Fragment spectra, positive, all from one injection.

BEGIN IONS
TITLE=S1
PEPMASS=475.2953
475.299 100 precursor
473.384 14
473.333 18
473.290 9
473.028 7
420.240 12
419.235 90 C24H36O4P+ (loss of C4H8)
364.182 7
363.173 86 C20H28O4P+ (loss of C8H16)
311.280 8
308.112 14
307.110 85 C16H20O4P+ (loss of C12H24)
252.047 15
251.044 56
248.976 8
233.040 12
127.079 14
95.086 7 C7H11+
END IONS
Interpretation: [M+H]+ of C28H43O4P; best candidate, uncertain: bis(2,4-ditert-butylphenyl) hydrogen phosphate, CC(C)(C)c1ccc(OP(=O)(O)Oc2ccc(C(C)(C)C)cc2C(C)(C)C)c(C(C)(C)C)c1. Class: Organic phosphoric acids and derivatives. Retention time: 7.5 min.
Candidates for C28H43O4P [M+H]+, with the chance of each: bis(2,4-ditert-butylphenyl) hydrogen phosphate, CC(C)(C)c1ccc(OP(=O)(O)Oc2ccc(C(C)(C)C)cc2C(C)(C)C)c(C(C)(C)C)c1: 0.56; other: 0.44

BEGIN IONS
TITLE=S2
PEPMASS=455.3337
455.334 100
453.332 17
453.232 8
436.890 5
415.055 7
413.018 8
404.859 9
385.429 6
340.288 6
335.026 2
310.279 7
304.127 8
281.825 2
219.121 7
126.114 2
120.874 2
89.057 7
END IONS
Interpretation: Ion formula probably C24H48NaO6+. Another ion of the same compound would help confirm this. Retention time: 7.4 min.

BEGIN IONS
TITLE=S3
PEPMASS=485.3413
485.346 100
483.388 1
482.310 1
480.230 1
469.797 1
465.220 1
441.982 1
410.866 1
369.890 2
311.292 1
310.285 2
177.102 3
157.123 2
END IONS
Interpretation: The ion is C25H50NaO7+. Another ion of the same compound would help confirm this. Retention time: 7.3 min.

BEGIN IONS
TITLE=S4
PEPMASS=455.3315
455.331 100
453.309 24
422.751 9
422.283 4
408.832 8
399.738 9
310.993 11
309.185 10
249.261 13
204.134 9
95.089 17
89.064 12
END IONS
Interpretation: Ion formula probably C24H48NaO6+. Another ion of the same compound would help confirm this. Retention time: 7.5 min.

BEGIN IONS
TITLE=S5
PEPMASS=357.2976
357.295 24
355.288 10
339.867 9
339.290 46 C21H39O3+ (loss of H2O)
311.179 10
266.255 16
265.250 100 C18H33O+ (loss of C3H8O3)
249.115 9
247.246 21
199.167 14
149.130 17
125.094 9
121.103 10 C9H13+
119.089 9
111.106 10
109.100 11 C8H13+
107.086 9 C8H11+
97.101 9 C7H13+
END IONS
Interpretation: C21H41O4+; most likely C21H40O4 as [M+H]+. No structure assigned. Retention time: 7.3 min.

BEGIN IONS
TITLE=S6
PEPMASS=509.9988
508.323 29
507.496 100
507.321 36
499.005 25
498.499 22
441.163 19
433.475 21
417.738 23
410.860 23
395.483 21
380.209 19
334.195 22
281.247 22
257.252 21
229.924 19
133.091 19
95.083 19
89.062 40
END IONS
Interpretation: Fragments with one fitting formula: 89.062 C4H9O2+. Often a marker: 89.062 (polyethylene glycol unit); isomers are possible. Formula: undetermined. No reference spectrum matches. Retention time: 6.5 min.

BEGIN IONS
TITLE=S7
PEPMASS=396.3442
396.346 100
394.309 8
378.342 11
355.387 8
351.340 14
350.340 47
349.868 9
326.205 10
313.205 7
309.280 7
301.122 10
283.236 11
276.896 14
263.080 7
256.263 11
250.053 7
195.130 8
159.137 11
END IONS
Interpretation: Mass differences fit CH2O2 to 350.340. Formula: undetermined. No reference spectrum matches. Retention time: 6.9 min.

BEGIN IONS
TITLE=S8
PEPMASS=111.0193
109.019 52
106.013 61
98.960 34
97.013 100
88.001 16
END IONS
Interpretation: Ion formula probably C2H8O3P+. A better scan would help confirm this. Much of the strong signal is not assigned to this ion. Retention time: 8.1 min.

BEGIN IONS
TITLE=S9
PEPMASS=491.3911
476.999 5
475.999 5
472.180 7
459.726 6
439.254 5
431.294 4
429.354 5 C25H49O5+ (loss of C2H6O2)
429.317 4
405.319 10 C22H45O6+ (loss of C5H10O)
356.912 5
354.131 5
331.169 8
312.297 42
311.293 100 C20H39O2+ (loss of C7H16O5)
300.889 4
298.282 6
276.154 5
97.102 7 C7H13+
END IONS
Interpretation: C27H55O7+; most likely C27H54O7 as [M+H]+. No structure assigned. Class: Glycerolipids. A better scan would help confirm this. Retention time: 7.9 min.
Candidates for C27H54O7 [M+H]+, with the chance of each: 2-[2,3-bis(2-hydroxyethoxy)propoxy]ethyl octadecanoate, CCCCCCCCCCCCCCCCCC(=O)OCCOCC(COCCO)OCCO: 0.30; CCCCCCCCCCCCCCCCCC(=O)OCCOCC(O)COCCOCCO (in silico): 0.07; other: 0.63

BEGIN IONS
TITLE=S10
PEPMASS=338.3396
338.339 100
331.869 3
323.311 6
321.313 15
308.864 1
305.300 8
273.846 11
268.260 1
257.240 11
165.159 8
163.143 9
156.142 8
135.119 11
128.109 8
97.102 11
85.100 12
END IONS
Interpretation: The ion is C22H44NO+. A better scan would help confirm this. Retention time: 8.4 min.

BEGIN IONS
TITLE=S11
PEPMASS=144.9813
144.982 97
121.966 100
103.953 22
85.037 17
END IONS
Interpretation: The ion is C5H2N2NaS+. A better scan would help confirm this. Much of the strong signal is not assigned to this ion. Retention time: 8.4 min.

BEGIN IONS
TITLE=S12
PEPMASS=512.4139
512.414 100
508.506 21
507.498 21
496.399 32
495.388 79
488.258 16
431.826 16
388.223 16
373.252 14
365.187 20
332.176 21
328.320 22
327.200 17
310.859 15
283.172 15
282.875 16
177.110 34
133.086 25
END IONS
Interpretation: The ion is C26H58NO8+. A better scan would help confirm this. Retention time: 6.7 min.

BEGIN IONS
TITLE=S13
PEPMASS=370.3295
370.328 76 precursor
368.351 7
352.322 9 C22H42NO2+ (loss of H2O)
350.202 9
326.347 9
325.322 21
324.362 7
324.323 100 C21H42NO+ (loss of CH2O2)
322.895 10
320.886 8
304.104 9
272.886 8
245.189 8
127.148 7 C9H19+
115.093 14
114.091 60 C6H12NO+
113.132 9 C8H17+
99.116 9 C7H15+
END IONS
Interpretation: Ion formula probably C22H44NO3+. Retention time: 6.8 min.

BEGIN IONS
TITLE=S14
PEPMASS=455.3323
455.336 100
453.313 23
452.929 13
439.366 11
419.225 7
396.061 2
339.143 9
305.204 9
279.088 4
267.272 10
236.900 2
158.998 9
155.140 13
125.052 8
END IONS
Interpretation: Ion formula probably C24H48NaO6+. Another ion of the same compound would help confirm this. Retention time: 7.5 min.

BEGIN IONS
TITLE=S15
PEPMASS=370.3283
370.331 100 precursor
368.087 2
367.753 4
359.251 6
340.113 2
338.902 10
325.332 9
324.799 1
324.324 57 C21H42NO+ (loss of CH2O2)
292.896 7
287.005 7
284.849 8
205.144 10
106.087 25 C4H12NO2+
END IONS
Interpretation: The ion is C22H44NO3+. A better scan would help confirm this. Retention time: 6.8 min.

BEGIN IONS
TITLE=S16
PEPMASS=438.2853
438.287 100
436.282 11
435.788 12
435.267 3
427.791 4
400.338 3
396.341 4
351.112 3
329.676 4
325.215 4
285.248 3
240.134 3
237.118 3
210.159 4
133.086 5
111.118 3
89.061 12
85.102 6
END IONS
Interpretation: Fragments with one fitting formula: 111.118 C8H15+, 89.061 C4H9O2+, 85.102 C6H13+. Often a marker: 89.061 (polyethylene glycol unit); isomers are possible. Formula: undetermined. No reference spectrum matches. Retention time: 7.2 min.

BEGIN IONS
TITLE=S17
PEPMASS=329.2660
329.265 47 precursor
312.266 28
311.261 42 C19H35O3+ (loss of H2O)
293.183 14
261.869 19
248.941 18
238.226 13
237.221 97 C16H29O+ (loss of C3H8O3)
219.212 72 C16H27+ (loss of C3H10O4)
185.164 13
149.131 26 C11H17+ (loss of C8H20O4)
137.126 19
135.114 20
123.114 17
121.102 100 C9H13+
118.085 48
111.115 17 C8H15+
107.042 17
END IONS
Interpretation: Likely the lipid MG 16:1 (C19H36O4, [M+H]+). Retention time: 6.8 min.

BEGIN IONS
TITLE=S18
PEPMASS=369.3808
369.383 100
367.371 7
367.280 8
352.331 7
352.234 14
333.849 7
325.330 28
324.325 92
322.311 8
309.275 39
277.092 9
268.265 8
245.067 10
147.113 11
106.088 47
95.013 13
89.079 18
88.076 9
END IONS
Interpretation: The ion is C23H49N2O+. A better scan would help confirm this. Retention time: 6.8 min.

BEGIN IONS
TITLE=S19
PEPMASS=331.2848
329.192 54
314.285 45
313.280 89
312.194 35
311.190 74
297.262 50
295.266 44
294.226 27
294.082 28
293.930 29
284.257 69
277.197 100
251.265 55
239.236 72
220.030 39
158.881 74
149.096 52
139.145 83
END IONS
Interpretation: The ion is C19H39O4+. A better scan would help confirm this. Much of the strong signal is not assigned to this ion. Retention time: 7.1 min.

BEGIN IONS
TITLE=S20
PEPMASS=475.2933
475.299 48 precursor
443.282 7
428.898 6
420.285 6
420.240 25
419.235 82 C24H36O4P+ (loss of C4H8)
365.173 10
364.178 29
363.262 7
363.172 100 C20H28O4P+ (loss of C8H16)
325.113 8
307.109 71 C16H20O4P+ (loss of C12H24)
298.276 7
252.043 20
251.046 54
249.256 6 C18H33+
140.988 7
133.087 7
END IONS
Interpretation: [M+H]+ of C28H43O4P; best candidate, uncertain: bis(2,4-ditert-butylphenyl) hydrogen phosphate, CC(C)(C)c1ccc(OP(=O)(O)Oc2ccc(C(C)(C)C)cc2C(C)(C)C)c(C(C)(C)C)c1. Class: Organic phosphoric acids and derivatives. Retention time: 7.5 min.
Candidates for C28H43O4P [M+H]+, with the chance of each: bis(2,4-ditert-butylphenyl) hydrogen phosphate, CC(C)(C)c1ccc(OP(=O)(O)Oc2ccc(C(C)(C)C)cc2C(C)(C)C)c(C(C)(C)C)c1: 0.55; other: 0.45

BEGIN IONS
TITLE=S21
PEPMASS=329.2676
318.385 21
317.880 15
312.276 21
311.257 100 C19H35O3+ (loss of H2O)
311.041 19
293.246 20 C19H33O2+ (loss of 2 H2O)
238.218 22
237.219 69 C16H29O+ (loss of C3H8O3)
219.211 45 C16H27+ (loss of C3H10O4)
213.178 22
168.151 19
165.093 17 C10H13O2+ (loss of C9H24O2)
136.117 27
135.117 23 C10H15+ (loss of C9H22O4)
122.104 21
121.102 17 C9H13+
113.036 27
107.085 15 C8H11+
END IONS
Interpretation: C19H37O4+; most likely C19H36O4 as [M+H]+. No structure assigned. Retention time: 6.7 min.

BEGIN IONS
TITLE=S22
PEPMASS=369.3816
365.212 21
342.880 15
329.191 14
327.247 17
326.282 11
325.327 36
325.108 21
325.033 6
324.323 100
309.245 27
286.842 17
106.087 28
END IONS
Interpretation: The ion is C23H49N2O+. A better scan would help confirm this. Retention time: 6.9 min.

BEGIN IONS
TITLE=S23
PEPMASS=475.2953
475.298 45 precursor
457.050 6
420.233 16
420.177 8
419.232 43 C24H36O4P+ (loss of C4H8)
401.175 6
364.170 19
363.171 69 C20H28O4P+ (loss of C8H16)
361.103 10
325.115 18
308.114 19
307.113 79 C16H20O4P+ (loss of C12H24)
283.265 11
251.047 100
249.271 8
221.253 6
221.206 7
191.029 8
END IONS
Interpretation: [M+H]+ of C28H43O4P; best candidate, uncertain: bis(2,4-ditert-butylphenyl) hydrogen phosphate, CC(C)(C)c1ccc(OP(=O)(O)Oc2ccc(C(C)(C)C)cc2C(C)(C)C)c(C(C)(C)C)c1. A better scan would help confirm this. Retention time: 7.4 min.
Candidates for C28H43O4P [M+H]+, with the chance of each: bis(2,4-ditert-butylphenyl) hydrogen phosphate, CC(C)(C)c1ccc(OP(=O)(O)Oc2ccc(C(C)(C)C)cc2C(C)(C)C)c(C(C)(C)C)c1: 0.53; bis(3,5-ditert-butylphenyl) hydrogen phosphate, CC(C)(C)c1cc(OP(=O)(O)Oc2cc(C(C)(C)C)cc(C(C)(C)C)c2)cc(C(C)(C)C)c1: 0.03; other: 0.44

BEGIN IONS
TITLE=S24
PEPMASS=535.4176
535.417 12 precursor
533.526 4
533.041 4
489.101 5
474.385 5
473.382 8 C27H53O6+ (loss of C2H6O2)
429.374 10
428.669 6
401.810 5
385.335 6 C23H45O4+ (loss of C6H14O4)
329.076 5
312.291 11
311.294 100 C20H39O2+
311.234 5
178.169 6
133.085 6
118.093 7
101.054 6
END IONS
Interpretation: C29H59O8+; most likely C29H58O8 as [M+H]+. No structure assigned. Class: Glycerolipids. A better scan would help confirm this. Retention time: 7.9 min.

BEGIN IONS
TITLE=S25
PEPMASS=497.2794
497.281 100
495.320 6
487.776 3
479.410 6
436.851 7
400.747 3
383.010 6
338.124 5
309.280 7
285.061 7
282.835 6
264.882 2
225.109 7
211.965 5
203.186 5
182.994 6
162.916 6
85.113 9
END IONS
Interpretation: The ion is C28H43NaO4P+. Another ion of the same compound would help confirm this. Retention time: 7.4 min.

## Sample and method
Organism or sample type: Homo sapiens
MS platform: maXis
Study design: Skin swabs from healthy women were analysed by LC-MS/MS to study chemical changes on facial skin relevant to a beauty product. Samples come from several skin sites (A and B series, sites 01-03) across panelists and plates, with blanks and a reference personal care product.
Extract: ethanol-water 1:1
Clinical group: healthy
Method: C18 reverse phase, ESI positive, maXis
Material: facial skin swab
Study: Shiseido skin samples
Keywords: skin, beauty products
